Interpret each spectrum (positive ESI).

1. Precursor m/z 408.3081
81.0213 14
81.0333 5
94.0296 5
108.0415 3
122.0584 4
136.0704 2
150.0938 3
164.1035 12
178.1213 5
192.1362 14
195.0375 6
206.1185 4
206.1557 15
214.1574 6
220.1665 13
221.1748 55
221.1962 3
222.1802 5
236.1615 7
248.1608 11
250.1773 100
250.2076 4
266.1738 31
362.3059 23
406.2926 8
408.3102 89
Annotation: Losses from the precursor: CH2O2 to 362.3059. Fragments with one fitting formula: 94.0296 C5H4NO+. RT 3.0 min.

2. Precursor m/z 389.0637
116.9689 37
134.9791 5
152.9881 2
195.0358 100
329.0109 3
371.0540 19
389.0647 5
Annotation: The ion at 195.0358 would be the monomer if this is a proton-bound dimer. Losses from the precursor: H2O to 371.0540. RT 3.2 min.

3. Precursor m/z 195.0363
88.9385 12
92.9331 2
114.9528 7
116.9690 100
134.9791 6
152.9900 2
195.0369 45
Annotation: Reads as inorganic or metal-containing ion. RT 3.1 min.

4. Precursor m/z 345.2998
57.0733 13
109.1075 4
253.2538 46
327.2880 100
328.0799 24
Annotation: Best ion formula, uncertain: C20H41O4+. RT 3.1 min.

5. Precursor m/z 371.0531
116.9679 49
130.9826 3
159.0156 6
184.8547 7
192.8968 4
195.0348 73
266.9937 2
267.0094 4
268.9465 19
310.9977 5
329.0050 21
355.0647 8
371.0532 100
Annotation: Reads as metal adduct ion. RT 3.2 min.

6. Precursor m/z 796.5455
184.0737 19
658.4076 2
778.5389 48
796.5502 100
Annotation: A weak lead: PC 36:5;O, C44H78NO9P, [M+H]+. RT 4.2 min.
Peak assignments: 796.5502 = C44H79NO9P+ (precursor); 778.5389 = C44H77NO8P+ loss of H2O; 184.0737 = C5H15NO4P+

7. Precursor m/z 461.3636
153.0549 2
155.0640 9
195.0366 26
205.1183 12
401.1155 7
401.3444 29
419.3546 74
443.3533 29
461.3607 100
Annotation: Ion formula C29H49O4+; adduct and structure open. This scan alone may not settle the call. RT 4.2 min.
Peak assignments: 461.3607 = C29H49O4+ (precursor); 443.3533 = C29H47O3+ loss of H2O; 419.3546 = C27H47O3+ loss of C2H2O; 401.3444 = C27H45O2+ loss of C2H4O2

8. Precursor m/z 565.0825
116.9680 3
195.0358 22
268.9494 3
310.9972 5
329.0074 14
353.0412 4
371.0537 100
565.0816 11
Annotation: Formula candidates: C27H22N2O8PS+ 0.10. RT 3.6 min.

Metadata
Organism: Homo sapiens
This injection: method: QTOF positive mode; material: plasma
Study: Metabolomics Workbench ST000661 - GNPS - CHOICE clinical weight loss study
